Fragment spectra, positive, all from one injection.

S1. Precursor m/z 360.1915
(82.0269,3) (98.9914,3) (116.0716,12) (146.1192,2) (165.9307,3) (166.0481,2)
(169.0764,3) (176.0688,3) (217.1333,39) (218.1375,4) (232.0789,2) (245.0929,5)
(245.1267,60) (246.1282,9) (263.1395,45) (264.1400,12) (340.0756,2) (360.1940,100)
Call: Tentatively Pro-Phe-Pro, O=C(NC(Cc1ccccc1)C(=O)N1CCCC1C(=O)O)C1CCCN1 or a related isomer (C19H25N3O4, [M+H]+). Likely class: Polypeptides. RT 147 s.
Candidates for C19H25N3O4 [M+H]+, with the chance of each: Pro-Phe-Pro, O=C(NC(Cc1ccccc1)C(=O)N1CCCC1C(=O)O)C1CCCN1 (69%); Phe-Pro-Pro, NC(Cc1ccccc1)C(=O)N1CCCC1C(=O)N1CCCC1C(=O)O (8%); not listed (23%)
Peaks: 82.0269 C4H4NO+; 116.0716 C5H10NO2+; 169.0764 C11H9N2+ (loss of C8H17NO4); 176.0688 C10H10NO2+ (loss of C9H16N2O2); 217.1333 C13H17N2O+ (loss of C6H9NO3); 245.1267 C14H17N2O2+ (loss of C5H9NO2); 263.1395 C14H19N2O3+ (loss of C5H7NO); 360.1940 C19H26N3O4+ precursor

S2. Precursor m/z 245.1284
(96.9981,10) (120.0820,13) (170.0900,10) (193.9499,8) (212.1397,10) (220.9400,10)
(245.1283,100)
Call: Composition C14H17N2O2+; not identified further. This scan alone may not settle the call. RT 160 s.

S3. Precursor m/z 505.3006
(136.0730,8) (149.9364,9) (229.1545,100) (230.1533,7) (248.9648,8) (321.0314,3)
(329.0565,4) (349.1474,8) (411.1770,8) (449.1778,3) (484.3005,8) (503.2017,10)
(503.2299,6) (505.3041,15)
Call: Tentatively CCC(C)C(NC(=O)C1CCCN1C(=O)C(NC(=O)C(N)Cc1ccc(O)cc1)C(C)CC)C(=O)O or a related isomer (C26H40N4O6, [M+H]+). This scan alone may not settle the call. RT 180 s.
Candidates for C26H40N4O6 [M+H]+, with the chance of each: CCC(C)C(NC(=O)C1CCCN1C(=O)C(NC(=O)C(N)Cc1ccc(O)cc1)C(C)CC)C(=O)O (34%); CCC(C)C(NC(=O)C1CCCN1C(=O)C(CC(C)C)NC(=O)C(N)Cc1ccc(O)cc1)C(=O)O (in silico) (3%); not listed (63%)
Peaks: 229.1545 C11H21N2O3+; 230.1533 C15H20NO+; 349.1474 C16H21N4O5+ (loss of C10H20O); 505.3041 C26H41N4O6+ precursor

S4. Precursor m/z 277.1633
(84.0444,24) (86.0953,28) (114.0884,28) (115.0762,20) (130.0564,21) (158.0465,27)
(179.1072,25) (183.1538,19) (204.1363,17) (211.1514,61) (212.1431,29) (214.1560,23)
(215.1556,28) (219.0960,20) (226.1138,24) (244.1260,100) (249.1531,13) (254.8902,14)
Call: Low-mass fragments fit 86.0953 C5H12N+, 84.0444 C4H6NO+. No formula scored well. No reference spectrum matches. RT 147 s.

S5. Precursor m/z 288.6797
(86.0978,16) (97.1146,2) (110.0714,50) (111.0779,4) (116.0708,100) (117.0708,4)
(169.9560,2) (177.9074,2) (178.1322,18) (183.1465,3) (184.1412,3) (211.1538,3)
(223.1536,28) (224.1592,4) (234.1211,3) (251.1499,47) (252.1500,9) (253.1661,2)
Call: Low-mass fragments fit 86.0978 C5H12N+. No formula scored well. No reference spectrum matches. RT 167 s.

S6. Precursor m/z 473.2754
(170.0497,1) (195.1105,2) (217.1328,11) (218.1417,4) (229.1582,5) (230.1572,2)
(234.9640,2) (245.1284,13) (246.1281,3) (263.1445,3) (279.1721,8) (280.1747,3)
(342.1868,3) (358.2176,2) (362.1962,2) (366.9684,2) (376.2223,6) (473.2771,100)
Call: Likely formula C25H36N4O5 ([M+H]+, ion C25H37N4O5+). This scan alone may not settle the call. RT 186 s.
Candidates for C25H36N4O5 [M+H]+, with the chance of each: CCC(C)C(NC(=O)C1CCCN1C(=O)C(Cc1ccccc1)NC(=O)C1CCCN1)C(=O)O (in silico) (17%); CC(C)CC(NC(=O)C1CCCN1C(=O)C(Cc1ccccc1)NC(=O)C1CCCN1)C(=O)O (in silico) (3%); not listed (80%)
Peaks: 195.1105 C10H15N2O2+; 217.1328 C13H17N2O+; 229.1582 C16H21O+; 245.1284 C14H17N2O2+; 246.1281 C18H16N+; 263.1445 C19H19O+; 342.1868 C24H24NO+ (loss of CH13N3O4); 362.1962 C20H28NO5+ (loss of C5H9N3); 376.2223 C20H30N3O4+ (loss of C5H7NO); 473.2771 C25H37N4O5+ precursor

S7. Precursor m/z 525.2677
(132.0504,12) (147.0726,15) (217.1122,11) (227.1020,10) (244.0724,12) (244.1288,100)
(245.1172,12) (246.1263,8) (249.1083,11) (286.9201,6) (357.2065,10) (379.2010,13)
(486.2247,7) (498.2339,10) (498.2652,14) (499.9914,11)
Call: Likely formula C23H36N6O8 ([M+H]+, ion C23H37N6O8+). Likely class: Polypeptides. This scan alone may not settle the call. RT 144 s.
Peaks: 244.1288 C10H18N3O4+; 246.1263 C18H16N+

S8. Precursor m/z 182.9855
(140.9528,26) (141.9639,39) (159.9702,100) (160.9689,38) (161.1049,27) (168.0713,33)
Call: Likely inorganic or metal-containing ion. This scan alone may not settle the call. RT 153 s.

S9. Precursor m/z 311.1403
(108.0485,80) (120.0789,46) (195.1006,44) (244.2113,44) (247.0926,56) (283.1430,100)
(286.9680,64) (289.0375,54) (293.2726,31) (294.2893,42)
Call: Tentative composition C18H19N2O3+. This scan alone may not settle the call. RT 174 s.

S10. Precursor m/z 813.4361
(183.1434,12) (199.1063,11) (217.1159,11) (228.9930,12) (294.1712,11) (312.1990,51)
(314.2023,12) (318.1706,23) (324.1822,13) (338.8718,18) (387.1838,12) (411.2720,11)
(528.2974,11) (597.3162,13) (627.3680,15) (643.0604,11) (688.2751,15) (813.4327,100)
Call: Likely formula C36H60N8O13 ([M+H]+, ion C36H61N8O13+). This scan alone may not settle the call. RT 157 s.

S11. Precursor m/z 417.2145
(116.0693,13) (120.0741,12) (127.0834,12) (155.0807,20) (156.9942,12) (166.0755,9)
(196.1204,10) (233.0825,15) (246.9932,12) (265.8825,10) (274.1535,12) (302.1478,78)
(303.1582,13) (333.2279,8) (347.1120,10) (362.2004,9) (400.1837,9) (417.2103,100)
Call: Likely formula C21H28N4O5 ([M+H]+, ion C21H29N4O5+). Likely class: Polypeptides. This scan alone may not settle the call. RT 160 s.
Candidates for C21H28N4O5 [M+H]+, with the chance of each: NCC(=O)N1CCCC1C(=O)NC(Cc1ccccc1)C(=O)N1CCCC1C(=O)O (in silico) (14%); not listed (86%)
Peaks: 116.0693 C5H10NO2+; 155.0807 C7H11N2O2+; 233.0825 C13H13O4+ (loss of C8H16N4O); 274.1535 C15H20N3O2+ (loss of C6H9NO3); 302.1478 C16H20N3O3+ (loss of C5H9NO2); 333.2279 C18H29N4O2+ (loss of C3O3); 400.1837 C21H26N3O5+ (loss of NH3); 417.2103 C21H29N4O5+ precursor

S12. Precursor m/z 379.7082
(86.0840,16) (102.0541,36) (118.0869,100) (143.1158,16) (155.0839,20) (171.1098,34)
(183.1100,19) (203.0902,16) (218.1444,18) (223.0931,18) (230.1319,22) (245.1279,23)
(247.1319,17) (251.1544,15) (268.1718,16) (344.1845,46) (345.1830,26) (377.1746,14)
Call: Low-mass fragments fit 118.0869 C5H12NO2+, 102.0541 C4H8NO2+. No formula scored well. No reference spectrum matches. RT 190 s.

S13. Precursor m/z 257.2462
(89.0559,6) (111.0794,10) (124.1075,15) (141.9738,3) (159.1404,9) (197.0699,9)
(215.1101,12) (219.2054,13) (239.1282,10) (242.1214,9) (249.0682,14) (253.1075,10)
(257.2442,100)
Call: Composition C16H33O2+; not identified further. This scan alone may not settle the call. RT 162 s.

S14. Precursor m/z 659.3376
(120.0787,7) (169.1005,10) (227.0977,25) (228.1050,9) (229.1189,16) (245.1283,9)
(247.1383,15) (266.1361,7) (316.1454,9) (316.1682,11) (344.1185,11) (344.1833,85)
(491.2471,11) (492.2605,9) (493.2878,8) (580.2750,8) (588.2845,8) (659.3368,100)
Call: Likely formula C32H46N6O9 ([M+H]+, ion C32H47N6O9+). Likely class: Carboxylic acids and derivatives. This scan alone may not settle the call. RT 180 s.
Candidates for C32H46N6O9 [M+H]+, with the chance of each: CC(N)C(=O)N1CCCC1C(=O)NC(Cc1ccccc1)C(=O)N1CCCC1C(=O)NC(CCC(=O)O)C(=O)NC(C(=O)O)C(C)C (in silico) (21%); not listed (79%)
Peaks: 120.0787 C8H10N+; 169.1005 C13H13+; 227.0977 C5H15N4O6+; 245.1283 C14H17N2O2+; 247.1383 C9H19N4O4+; 580.2750 C30H38N5O7+ (loss of C2H9NO2); 659.3368 C32H47N6O9+ precursor

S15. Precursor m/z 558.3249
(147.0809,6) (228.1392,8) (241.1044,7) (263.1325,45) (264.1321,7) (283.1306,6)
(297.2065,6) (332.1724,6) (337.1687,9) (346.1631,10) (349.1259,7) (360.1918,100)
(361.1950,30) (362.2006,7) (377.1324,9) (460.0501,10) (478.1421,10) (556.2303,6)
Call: Tentatively CC(C)C(N)C(=O)NC(C(=O)N1CCCC1C(=O)N1CCCC1C(=O)NC(Cc1ccccc1)C(=O)O)C(C)C or a related isomer (C29H43N5O6, [M+H]+). Likely class: Polypeptides. This scan alone may not settle the call. RT 183 s.
Candidates for C29H43N5O6 [M+H]+, with the chance of each: CC(C)C(N)C(=O)NC(C(=O)N1CCCC1C(=O)N1CCCC1C(=O)NC(Cc1ccccc1)C(=O)O)C(C)C (62%); not listed (38%)
Peaks: 147.0809 C10H11O+; 228.1392 C15H18NO+; 241.1044 C12H17O5+; 263.1325 C9H19N4O5+; 332.1724 C16H22N5O3+; 346.1631 C19H24NO5+; 360.1918 C19H26N3O4+ (loss of C10H18N2O2)

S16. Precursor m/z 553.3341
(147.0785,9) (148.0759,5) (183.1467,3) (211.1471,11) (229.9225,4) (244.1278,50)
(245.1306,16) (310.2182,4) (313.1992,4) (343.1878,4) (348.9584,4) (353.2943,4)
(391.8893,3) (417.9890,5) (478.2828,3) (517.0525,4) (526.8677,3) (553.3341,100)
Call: Tentative composition C26H45N6O7+. This scan alone may not settle the call. RT 147 s.
Candidates for C26H44N6O7 [M+H]+, with the chance of each: CC(C)CC(N)C(=O)N1CCCC1C(=O)NC(C(=O)N1CCCC1C(=O)NC(CCC(N)=O)C(=O)O)C(C)C (24%); not listed (76%)
Peaks: 148.0759 C9H10NO+; 211.1471 C16H19+; 244.1278 C10H18N3O4+; 353.2943 C24H37N2+; 553.3341 C26H45N6O7+ precursor

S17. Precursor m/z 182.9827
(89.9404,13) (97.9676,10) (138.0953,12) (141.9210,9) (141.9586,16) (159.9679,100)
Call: Likely inorganic or metal-containing ion. RT 162 s.

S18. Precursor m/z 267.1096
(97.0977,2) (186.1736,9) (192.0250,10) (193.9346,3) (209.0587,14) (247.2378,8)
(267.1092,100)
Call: Tentative composition C16H15N2O2+. This scan alone may not settle the call. RT 166 s.

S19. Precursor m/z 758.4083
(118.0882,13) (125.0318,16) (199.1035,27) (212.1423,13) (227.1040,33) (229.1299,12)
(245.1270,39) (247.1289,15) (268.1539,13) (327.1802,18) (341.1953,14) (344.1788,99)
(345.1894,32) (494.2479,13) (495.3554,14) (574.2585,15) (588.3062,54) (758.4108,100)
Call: Likely formula C37H55N7O10 ([M+H]+, ion C37H56N7O10+). This scan alone may not settle the call. RT 191 s.
Candidates for C37H55N7O10 [M+H]+, with the chance of each: CC(NC(=O)C(N)C(C)C)C(=O)N1CCCC1C(=O)NC(Cc1ccccc1)C(=O)N1CCCC1C(=O)NC(CCC(=O)O)C(=O)NC(C(=O)O)C(C)C (in silico) (18%); not listed (82%)
Peaks: 199.1035 C4H15N4O5+; 212.1423 C15H18N+; 229.1299 C9H17N4O3+; 245.1270 C14H17N2O2+; 758.4108 C37H56N7O10+ precursor

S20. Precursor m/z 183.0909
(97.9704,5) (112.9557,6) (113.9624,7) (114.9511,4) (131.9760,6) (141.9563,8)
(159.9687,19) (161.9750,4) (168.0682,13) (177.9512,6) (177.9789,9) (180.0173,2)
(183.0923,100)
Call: Likely inorganic or metal-containing ion. RT 154 s.

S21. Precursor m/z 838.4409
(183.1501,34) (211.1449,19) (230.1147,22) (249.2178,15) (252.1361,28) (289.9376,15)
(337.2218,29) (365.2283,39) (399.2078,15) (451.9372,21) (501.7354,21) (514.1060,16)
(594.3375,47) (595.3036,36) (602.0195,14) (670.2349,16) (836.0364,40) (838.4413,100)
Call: Likely formula C41H59N9O10 ([M+H]+, ion C41H60N9O10+). This scan alone may not settle the call. RT 180 s.
Candidates for C41H59N9O10 [M+H]+, with the chance of each: CCC(C)C(NC(=O)C1CCCN1C(=O)CNC(=O)C1CCCN1C(=O)C(Cc1ccccc1)NC(=O)C1CCCN1)C(=O)N1CCCC1C(=O)NC(CC(N)=O)C(=O)O (35%); CC(C)CC(NC(=O)C1CCCN1C(=O)CNC(=O)C1CCCN1C(=O)C(Cc1ccccc1)NC(=O)C1CCCN1)C(=O)N1CCCC1C(=O)NC(CC(N)=O)C(=O)O (in silico) (3%); not listed (62%)
Peaks: 183.1501 C10H19N2O+; 514.1060 C19H16N9O9+; 838.4413 C41H60N9O10+ precursor

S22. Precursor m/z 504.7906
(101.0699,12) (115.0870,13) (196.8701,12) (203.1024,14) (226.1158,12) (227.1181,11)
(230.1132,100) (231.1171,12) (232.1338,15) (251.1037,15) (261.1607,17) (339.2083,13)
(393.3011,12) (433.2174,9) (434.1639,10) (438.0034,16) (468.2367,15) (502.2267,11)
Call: Low-mass fragments fit 115.0870 C5H11N2O+, 101.0699 C4H9N2O+. No formula scored well. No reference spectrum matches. RT 187 s.

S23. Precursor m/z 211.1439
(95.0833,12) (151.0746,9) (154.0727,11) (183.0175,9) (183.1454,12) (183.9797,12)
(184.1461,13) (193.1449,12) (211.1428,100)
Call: Composition C11H19N2O2+; not identified further. This scan alone may not settle the call. RT 143 s.

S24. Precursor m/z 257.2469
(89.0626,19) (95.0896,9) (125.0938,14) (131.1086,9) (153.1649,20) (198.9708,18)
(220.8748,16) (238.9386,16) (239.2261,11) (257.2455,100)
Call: Likely formula C16H32O2 ([M+H]+, ion C16H33O2+). RT 184 s.

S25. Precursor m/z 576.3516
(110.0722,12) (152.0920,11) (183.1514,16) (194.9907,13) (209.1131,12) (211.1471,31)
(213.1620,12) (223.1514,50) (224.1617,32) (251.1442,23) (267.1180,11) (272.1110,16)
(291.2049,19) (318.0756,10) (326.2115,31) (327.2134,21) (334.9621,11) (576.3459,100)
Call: Likely formula C28H45N7O6 ([M+H]+, ion C28H46N7O6+). Likely class: Polypeptides. This scan alone may not settle the call. RT 167 s.
Candidates for C28H45N7O6 [M+H]+, with the chance of each: CC(C)CC(NC(=O)C1CCCN1C(=O)C(CC(C)C)NC(=O)C(N)Cc1cnc[nH]1)C(=O)N1CCCC1C(=O)O (11%); CCC(C)C(NC(=O)C1CCCN1C(=O)C(NC(=O)C(N)Cc1cnc[nH]1)C(C)CC)C(=O)N1CCCC1C(=O)O (in silico) (3%); CCC(C)C(NC(=O)C(N)Cc1cnc[nH]1)C(=O)N1CCCC1C(=O)NC(CC(C)C)C(=O)N1CCCC1C(=O)O (in silico) (3%); not listed (83%)
Peaks: 211.1471 C16H19+; 213.1620 C16H21+; 576.3459 C28H46N7O6+ precursor

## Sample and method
Organism or sample type: Staphylococcus aureus
Instrument: maXis
Study design: Staphylococcus aureus isolates were obtained from patients with atopic dermatitis, from lesional and nonlesional skin sites. Extracts were analysed by LC-MS/MS to profile the metabolites of the isolates.
Material: bacterial isolate extract
Extract: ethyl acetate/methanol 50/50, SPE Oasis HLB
Clinical group: atopic dermatitis
Dataset: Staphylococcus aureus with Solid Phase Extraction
